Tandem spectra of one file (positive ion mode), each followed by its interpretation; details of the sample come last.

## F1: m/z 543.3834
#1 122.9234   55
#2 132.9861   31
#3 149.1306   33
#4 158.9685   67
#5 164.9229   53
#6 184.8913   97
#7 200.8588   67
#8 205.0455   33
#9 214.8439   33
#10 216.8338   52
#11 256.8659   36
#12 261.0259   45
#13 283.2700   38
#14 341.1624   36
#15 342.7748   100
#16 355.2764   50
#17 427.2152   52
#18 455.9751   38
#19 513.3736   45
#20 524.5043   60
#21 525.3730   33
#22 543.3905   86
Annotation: Precursor loses H2O to 525.3730, CH2O to 513.3736. No formula scored well. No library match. RT = 10.2 min CE 15.

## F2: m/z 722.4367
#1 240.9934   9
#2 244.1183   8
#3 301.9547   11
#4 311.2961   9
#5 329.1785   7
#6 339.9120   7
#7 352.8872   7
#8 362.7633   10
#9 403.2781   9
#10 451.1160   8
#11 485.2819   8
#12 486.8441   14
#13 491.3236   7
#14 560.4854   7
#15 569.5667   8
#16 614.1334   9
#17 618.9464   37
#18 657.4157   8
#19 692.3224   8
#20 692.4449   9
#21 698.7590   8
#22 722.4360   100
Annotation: Likely multiply charged ion. This ion alone may not settle the call. (p = 0.90) The spectrum may be mixed. RT = 10.2 min CE 15.

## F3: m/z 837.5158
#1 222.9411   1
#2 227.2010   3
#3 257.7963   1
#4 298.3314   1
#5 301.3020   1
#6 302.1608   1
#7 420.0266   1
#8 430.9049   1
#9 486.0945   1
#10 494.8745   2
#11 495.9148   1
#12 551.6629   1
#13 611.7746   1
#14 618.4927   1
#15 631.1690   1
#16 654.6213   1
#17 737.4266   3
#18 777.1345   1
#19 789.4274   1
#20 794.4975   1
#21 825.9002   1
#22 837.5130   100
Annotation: Likely multiply charged ion. This ion alone may not settle the call. (p = 0.90) The spectrum may be mixed. RT = 10.5 min CE 15.

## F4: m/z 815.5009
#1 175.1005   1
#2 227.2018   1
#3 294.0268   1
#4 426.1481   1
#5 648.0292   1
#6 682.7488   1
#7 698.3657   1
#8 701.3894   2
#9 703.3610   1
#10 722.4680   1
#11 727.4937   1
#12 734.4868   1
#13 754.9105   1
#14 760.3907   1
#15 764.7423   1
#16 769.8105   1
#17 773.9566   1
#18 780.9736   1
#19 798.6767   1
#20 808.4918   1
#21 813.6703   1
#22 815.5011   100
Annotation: Likely multiply charged ion. This ion alone may not settle the call. (p = 0.90) The spectrum may be mixed. RT = 10.6 min CE 15.

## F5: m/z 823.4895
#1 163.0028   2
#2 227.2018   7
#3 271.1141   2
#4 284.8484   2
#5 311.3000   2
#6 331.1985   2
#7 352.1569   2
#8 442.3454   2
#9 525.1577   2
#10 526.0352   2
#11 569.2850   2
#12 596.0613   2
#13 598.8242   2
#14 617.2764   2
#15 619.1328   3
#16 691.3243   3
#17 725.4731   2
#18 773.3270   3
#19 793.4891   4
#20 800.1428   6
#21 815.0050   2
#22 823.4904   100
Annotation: Likely multiply charged ion. This ion alone may not settle the call. (p = 0.90) The spectrum may be mixed. RT = 10.6 min CE 15.

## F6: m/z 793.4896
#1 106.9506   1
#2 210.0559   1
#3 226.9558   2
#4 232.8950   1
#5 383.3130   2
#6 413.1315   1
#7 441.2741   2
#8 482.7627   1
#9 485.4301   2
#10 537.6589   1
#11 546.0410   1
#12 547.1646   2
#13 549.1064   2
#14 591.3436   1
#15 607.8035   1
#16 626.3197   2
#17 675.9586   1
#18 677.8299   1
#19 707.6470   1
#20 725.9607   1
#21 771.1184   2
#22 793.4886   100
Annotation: Likely multiply charged ion. This ion alone may not settle the call. (p = 0.90) The spectrum may be mixed. RT = 10.6 min CE 15.

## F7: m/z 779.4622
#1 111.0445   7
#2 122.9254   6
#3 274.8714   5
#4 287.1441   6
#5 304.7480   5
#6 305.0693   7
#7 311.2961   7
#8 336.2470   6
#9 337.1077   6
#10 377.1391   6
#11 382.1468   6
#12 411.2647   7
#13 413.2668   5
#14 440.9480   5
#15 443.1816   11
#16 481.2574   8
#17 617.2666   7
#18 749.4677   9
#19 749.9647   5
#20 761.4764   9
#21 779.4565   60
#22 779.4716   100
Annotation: Likely multiply charged ion. This ion alone may not settle the call. (p = 0.90) The spectrum may be mixed. RT = 10.6 min CE 15.

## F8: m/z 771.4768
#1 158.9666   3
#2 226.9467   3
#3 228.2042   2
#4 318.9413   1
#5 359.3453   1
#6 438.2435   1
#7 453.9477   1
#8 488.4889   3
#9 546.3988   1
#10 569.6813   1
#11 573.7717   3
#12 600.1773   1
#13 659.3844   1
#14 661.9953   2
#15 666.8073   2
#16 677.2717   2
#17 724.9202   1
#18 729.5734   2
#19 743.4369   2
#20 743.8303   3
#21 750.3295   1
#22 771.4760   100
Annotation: Likely multiply charged ion. This ion alone may not settle the call. (p = 0.90) The spectrum may be mixed. RT = 10.7 min CE 15.

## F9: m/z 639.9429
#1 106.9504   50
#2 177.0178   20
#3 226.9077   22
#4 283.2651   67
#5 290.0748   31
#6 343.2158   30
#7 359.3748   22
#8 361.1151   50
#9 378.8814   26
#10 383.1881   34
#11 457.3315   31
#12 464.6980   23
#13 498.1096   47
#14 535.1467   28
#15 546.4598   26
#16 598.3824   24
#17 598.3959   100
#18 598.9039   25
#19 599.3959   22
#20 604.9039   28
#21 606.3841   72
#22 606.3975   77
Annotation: No formula scored well. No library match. The spectrum may be mixed. RT = 11.2 min CE 15.

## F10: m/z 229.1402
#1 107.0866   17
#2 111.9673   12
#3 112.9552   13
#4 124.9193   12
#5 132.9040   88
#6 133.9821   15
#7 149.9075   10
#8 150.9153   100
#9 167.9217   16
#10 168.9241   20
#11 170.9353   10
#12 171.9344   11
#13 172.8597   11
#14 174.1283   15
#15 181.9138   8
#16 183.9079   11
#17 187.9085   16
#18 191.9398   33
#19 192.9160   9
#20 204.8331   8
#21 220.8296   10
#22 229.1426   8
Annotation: No formula scored well. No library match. RT = 13.9 min CE 15.

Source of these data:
MS platform: Waters SYNAPT G2-S
